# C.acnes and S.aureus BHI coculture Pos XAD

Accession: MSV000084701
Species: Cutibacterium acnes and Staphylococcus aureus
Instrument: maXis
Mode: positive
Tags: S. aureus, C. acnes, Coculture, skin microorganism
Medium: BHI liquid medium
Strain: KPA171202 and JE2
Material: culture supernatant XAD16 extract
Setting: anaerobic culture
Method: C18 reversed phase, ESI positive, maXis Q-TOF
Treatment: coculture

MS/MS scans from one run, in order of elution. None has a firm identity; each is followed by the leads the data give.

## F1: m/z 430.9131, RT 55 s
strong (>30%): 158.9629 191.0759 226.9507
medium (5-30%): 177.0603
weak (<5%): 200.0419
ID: Probably not a sample metabolite as such: salt cluster ion, C6O6F9Na4+.

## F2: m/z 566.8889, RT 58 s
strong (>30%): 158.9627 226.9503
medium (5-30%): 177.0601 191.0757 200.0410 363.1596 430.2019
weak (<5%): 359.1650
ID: Likely inorganic or metal-containing ion. This scan alone may not settle the call.

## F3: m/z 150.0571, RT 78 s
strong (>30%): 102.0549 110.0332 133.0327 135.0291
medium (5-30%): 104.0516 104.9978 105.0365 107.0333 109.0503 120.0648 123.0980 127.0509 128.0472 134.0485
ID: Losses from the precursor: C2H7N to 104.9978, CH2O2 to 104.0516. Small ions: 102.0549 C4H8NO2+.

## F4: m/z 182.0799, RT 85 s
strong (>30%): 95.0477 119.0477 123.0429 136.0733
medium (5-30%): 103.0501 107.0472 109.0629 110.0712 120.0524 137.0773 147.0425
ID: Composition C9H12NO3+; not identified further.
Peak assignments: 147.0425 = C9H7O2+ loss of H2O + NH3 | 123.0429 = C7H7O2+ loss of C2H5NO | 119.0477 = C8H7O+ loss of CH5NO2 | 109.0629 = C7H9O+ loss of C2H3NO2 | 107.0472 = C7H7O+ loss of C2H5NO2 | 95.0477 = C6H7O+ loss of C3H5NO2

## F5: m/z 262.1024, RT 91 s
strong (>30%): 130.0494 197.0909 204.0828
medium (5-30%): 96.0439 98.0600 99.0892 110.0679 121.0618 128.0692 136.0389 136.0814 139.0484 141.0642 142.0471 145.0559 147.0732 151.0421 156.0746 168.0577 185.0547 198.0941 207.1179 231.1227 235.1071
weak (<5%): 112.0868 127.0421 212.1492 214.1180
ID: Best ion formula, uncertain: C9H16N3O6+. This scan alone may not settle the call.

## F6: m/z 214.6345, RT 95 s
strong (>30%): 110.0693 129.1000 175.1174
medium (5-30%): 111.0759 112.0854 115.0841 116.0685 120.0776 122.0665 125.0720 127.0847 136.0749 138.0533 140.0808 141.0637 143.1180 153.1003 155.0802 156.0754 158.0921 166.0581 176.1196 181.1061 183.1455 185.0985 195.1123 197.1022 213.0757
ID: No confident match or formula.

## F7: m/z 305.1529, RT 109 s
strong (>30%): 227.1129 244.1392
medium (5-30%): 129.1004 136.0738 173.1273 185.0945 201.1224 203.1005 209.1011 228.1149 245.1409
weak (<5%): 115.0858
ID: Tentative formulas, best first: C13H25N2O4S+, score 0.16.

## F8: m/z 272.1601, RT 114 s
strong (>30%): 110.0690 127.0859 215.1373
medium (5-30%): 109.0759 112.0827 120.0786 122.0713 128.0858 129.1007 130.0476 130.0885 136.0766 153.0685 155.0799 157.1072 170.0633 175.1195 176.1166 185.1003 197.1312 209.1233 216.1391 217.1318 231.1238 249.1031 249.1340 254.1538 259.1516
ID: C12H22N3O4+; most likely C12H21N3O4 as [M+H]+. No structure assigned.
Peak assignments: 215.1373 = C10H19N2O3+ loss of C2H3NO | 176.1166 = C10H14N3+ loss of C2H8O4 | 155.0799 = C7H11N2O2+ loss of C5H11NO2 | 129.1007 = C6H13N2O+ loss of C6H9NO3 | 127.0859 = C6H11N2O+ loss of C6H11NO3 | 109.0759 = C6H9N2+ loss of C6H13NO4
Candidates for C12H21N3O4 [M+H]+, with the chance of each: Gly-Pro-Val, CC(C)C(NC(=O)C1CCCN1C(=O)CN)C(=O)O (0.29) | something else (0.71)

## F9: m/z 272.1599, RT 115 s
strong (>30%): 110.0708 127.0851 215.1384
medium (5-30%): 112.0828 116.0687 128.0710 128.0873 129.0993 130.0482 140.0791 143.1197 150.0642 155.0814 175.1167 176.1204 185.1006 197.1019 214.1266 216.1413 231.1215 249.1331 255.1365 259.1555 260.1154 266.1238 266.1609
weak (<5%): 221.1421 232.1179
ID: C12H22N3O4+; most likely C12H21N3O4 as [M+H]+. No structure assigned.
Peak assignments: 215.1384 = C10H19N2O3+ loss of C2H3NO | 130.0482 = C5H8NO3+ loss of C7H14N2O | 127.0851 = C6H11N2O+ loss of C6H11NO3 | 116.0687 = C5H10NO2+ loss of C7H12N2O2 | 110.0708 = C5H8N3+ loss of C7H14O4
Candidates for C12H21N3O4 [M+H]+, with the chance of each: Gly-Pro-Val, CC(C)C(NC(=O)C1CCCN1C(=O)CN)C(=O)O (0.29) | something else (0.71)

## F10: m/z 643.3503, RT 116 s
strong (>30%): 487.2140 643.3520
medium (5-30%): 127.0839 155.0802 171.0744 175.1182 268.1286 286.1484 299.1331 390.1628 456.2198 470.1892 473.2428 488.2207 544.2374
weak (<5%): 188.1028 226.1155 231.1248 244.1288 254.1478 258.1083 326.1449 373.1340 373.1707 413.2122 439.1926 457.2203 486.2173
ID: Small ions: 171.0744 C7H11N2O3+.

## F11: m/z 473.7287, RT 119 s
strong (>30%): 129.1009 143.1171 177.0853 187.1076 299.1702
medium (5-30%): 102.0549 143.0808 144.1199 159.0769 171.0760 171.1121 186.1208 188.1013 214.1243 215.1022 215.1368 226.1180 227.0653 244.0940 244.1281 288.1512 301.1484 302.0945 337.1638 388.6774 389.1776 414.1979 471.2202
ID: Small ions: 143.1171 C7H15N2O+, 102.0549 C4H8NO2+.

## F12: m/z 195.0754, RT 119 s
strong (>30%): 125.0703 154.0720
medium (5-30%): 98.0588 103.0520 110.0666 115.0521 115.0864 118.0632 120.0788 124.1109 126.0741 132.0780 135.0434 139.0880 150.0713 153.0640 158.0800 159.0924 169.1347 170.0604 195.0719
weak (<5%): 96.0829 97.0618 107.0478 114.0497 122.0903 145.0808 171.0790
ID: Best ion formula, uncertain: C9H11N2O3+.
Peak assignments: 154.0720 = C7H10N2O2+• | 153.0640 = C7H9N2O2+ loss of C2H2O | 135.0434 = C8H7O2+ loss of CH4N2O | 125.0703 = C6H9N2O+ loss of C3H2O2 | 120.0788 = C8H10N+ loss of CHNO3 | 118.0632 = C8H8N+ loss of CH3NO3 | 107.0478 = C7H7O+ loss of C2H4N2O2 | 98.0588 = C5H8NO+ loss of C4H3NO2

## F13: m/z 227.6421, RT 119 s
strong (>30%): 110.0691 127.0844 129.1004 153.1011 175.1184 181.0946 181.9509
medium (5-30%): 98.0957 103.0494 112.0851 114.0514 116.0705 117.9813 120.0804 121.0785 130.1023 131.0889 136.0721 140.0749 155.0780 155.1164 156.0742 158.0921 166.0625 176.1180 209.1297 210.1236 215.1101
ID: Unknown.

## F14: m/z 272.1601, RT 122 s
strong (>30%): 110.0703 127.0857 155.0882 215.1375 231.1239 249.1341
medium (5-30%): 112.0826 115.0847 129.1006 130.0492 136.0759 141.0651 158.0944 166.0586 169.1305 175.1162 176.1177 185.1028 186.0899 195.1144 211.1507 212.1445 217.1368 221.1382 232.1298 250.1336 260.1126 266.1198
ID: C12H22N3O4+; most likely C12H21N3O4 as [M+H]+. No structure assigned.
Peak assignments: 215.1375 = C10H19N2O3+ loss of C2H3NO | 176.1177 = C10H14N3+ loss of C2H8O4 | 158.0944 = C11H12N+ loss of CH10N2O4 | 141.0651 = C6H9N2O2+ loss of C6H13NO2 | 130.0492 = C5H8NO3+ loss of C7H14N2O | 129.1006 = C6H13N2O+ loss of C6H9NO3 | 127.0857 = C6H11N2O+ loss of C6H11NO3 | 115.0847 = C5H11N2O+ loss of C7H11NO3 | 110.0703 = C5H8N3+ loss of C7H14O4
Candidates for C12H21N3O4 [M+H]+, with the chance of each: Gly-Pro-Val, CC(C)C(NC(=O)C1CCCN1C(=O)CN)C(=O)O (0.29) | something else (0.71)

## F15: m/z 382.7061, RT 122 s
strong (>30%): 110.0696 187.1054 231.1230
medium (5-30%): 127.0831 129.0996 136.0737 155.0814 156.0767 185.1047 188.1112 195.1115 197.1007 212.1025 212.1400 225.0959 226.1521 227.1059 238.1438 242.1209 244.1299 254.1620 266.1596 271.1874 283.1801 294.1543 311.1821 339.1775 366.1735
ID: Small ions: 110.0696 C5H8N3+.

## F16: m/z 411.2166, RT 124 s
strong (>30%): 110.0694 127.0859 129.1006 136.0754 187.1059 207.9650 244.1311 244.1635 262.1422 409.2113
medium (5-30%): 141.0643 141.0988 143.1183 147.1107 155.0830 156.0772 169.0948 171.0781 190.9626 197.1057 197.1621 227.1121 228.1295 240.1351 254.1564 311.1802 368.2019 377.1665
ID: Small ions: 147.1107 C6H15N2O2+, 141.0643 C6H9N2O2+, 136.0754 C8H10NO+, 127.0859 C6H11N2O+.

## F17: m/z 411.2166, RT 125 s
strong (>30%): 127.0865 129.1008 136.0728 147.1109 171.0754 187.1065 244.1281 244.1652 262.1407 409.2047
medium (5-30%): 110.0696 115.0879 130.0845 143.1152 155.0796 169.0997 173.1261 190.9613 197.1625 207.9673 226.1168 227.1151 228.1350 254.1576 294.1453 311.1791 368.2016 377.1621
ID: Small ions: 169.0997 C13H13+, 147.1109 C6H15N2O2+, 127.0865 C6H11N2O+, 110.0696 C5H8N3+.

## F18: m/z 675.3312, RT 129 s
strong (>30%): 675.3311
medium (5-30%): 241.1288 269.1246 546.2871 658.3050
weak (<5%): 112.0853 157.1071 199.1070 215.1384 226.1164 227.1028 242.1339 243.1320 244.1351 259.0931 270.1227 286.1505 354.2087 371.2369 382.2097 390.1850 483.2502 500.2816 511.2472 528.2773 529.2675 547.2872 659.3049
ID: Losses from the precursor: C5H7NO3 to 546.2871, C6H10O4 to 529.2675. Small ions: 112.0853 C5H10N3+. Tentative formulas, best first: C32H47N6O10+, score 0.22.

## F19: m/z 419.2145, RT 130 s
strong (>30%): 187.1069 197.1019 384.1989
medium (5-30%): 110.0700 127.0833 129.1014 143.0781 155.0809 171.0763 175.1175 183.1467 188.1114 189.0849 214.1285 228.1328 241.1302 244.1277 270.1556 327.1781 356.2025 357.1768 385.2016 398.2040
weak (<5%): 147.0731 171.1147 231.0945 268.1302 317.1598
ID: Small ions: 129.1014 C6H13N2O+, 110.0700 C5H8N3+.
